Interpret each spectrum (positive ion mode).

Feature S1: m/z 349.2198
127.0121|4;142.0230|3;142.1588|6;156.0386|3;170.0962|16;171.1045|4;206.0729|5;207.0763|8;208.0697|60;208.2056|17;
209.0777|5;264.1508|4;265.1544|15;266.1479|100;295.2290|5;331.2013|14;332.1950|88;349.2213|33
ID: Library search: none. Candidate ion formulas, none certain: C16H30N4NaO3+ 0.49. Neutral losses: NH3 to 332.1950. Small ions: 142.1588 C9H20N+. RT 19.1 min.

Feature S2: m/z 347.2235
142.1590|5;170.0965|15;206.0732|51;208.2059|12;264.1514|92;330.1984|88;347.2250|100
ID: Tentative composition C21H32ClN2+. RT 19.1 min.
Fragment ions: 142.1590 = C9H20N+; 170.0965 = C12H12N+; 206.0732 = C12H13ClN+; 208.2059 = C14H26N+; 264.1514 = C16H23ClN+ (C5H9N lost); 330.1984 = C21H29ClN+ (NH3 lost); 347.2250 = C21H32ClN2+ precursor

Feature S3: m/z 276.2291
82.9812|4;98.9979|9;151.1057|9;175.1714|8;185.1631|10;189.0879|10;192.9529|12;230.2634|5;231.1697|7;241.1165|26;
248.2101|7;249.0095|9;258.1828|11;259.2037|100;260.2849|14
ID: Likely the lipid FA 16:1 amide (C16H31NO, [M+Na]+). This ion alone may not settle the call. RT 19.0 min.
Fragment ions: 259.2037 = C16H28NaO+ (NH3 lost)

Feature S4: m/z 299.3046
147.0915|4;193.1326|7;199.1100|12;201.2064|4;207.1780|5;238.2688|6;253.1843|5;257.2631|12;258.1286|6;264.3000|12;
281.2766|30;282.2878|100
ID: Tentative composition C18H39N2O+. This ion alone may not settle the call. Much of the strong signal is not assigned to this ion. RT 19.1 min.

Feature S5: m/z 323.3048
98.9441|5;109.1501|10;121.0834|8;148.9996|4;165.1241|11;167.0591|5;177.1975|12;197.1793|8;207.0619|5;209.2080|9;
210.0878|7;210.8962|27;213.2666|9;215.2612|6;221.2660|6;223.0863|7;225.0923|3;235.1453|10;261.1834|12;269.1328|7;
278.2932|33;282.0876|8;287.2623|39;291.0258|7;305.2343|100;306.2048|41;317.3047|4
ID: Tentative composition C20H39N2O+. A better scan would help confirm this. Much of the strong signal is not assigned to this ion. RT 19.4 min.

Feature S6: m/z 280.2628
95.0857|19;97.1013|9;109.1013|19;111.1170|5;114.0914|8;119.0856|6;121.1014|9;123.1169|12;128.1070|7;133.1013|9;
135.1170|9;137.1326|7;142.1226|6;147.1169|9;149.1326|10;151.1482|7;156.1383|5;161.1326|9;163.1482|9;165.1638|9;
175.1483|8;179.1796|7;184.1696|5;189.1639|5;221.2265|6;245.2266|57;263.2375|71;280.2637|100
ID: Likely the lipid FA 18:2 amide (C18H33NO, [M+H]+). RT 19.4 min.
Fragment ions: 95.0857 = C7H11+; 97.1013 = C7H13+; 109.1013 = C8H13+; 111.1170 = C8H15+; 114.0914 = C6H12NO+; 119.0856 = C9H11+; 121.1014 = C9H13+; 123.1169 = C9H15+; 128.1070 = C7H14NO+; 133.1013 = C10H13+; 135.1170 = C10H15+; 137.1326 = C10H17+; 142.1226 = C8H16NO+; 147.1169 = C11H15+; 149.1326 = C11H17+; 151.1482 = C11H19+; 156.1383 = C9H18NO+; 163.1482 = C12H19+; 165.1638 = C12H21+; 179.1796 = C13H23+; 184.1696 = C11H22NO+ (C7H12 lost); 221.2265 = C16H29+ (C2H5NO lost); 245.2266 = C18H29+ (H2O + NH3 lost); 263.2375 = C18H31O+ (NH3 lost); 280.2637 = C18H34NO+ precursor

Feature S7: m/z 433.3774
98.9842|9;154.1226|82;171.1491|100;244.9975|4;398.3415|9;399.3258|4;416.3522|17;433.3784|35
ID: Tentative composition C27H49N2O2+. A better scan would help confirm this. RT 19.6 min.
Fragment ions: 154.1226 = C9H16NO+; 171.1491 = C9H19N2O+; 398.3415 = C27H44NO+ (H2O + NH3 lost); 416.3522 = C27H46NO2+ (NH3 lost); 433.3784 = C27H49N2O2+ precursor

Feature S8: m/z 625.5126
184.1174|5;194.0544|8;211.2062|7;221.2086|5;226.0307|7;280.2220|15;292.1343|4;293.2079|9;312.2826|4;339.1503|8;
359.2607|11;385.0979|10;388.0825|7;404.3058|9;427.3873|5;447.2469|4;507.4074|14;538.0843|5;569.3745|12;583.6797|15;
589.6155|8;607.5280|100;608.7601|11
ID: Tentative composition C36H69N2O6+. This ion alone may not settle the call. Much of the strong signal is not assigned to this ion. RT 19.2 min.

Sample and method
Organism or sample type: Mus musculus
Mass spectrometer: LTQ Orbitrap Velos
Method: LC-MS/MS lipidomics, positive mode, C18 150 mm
Material: brain cortex
Strain: C57BL/6J
Treatment: West Nile virus E218A mutant
Time: 6 days
Extract: MPLEx chloroform/methanol, lipid phase
Project: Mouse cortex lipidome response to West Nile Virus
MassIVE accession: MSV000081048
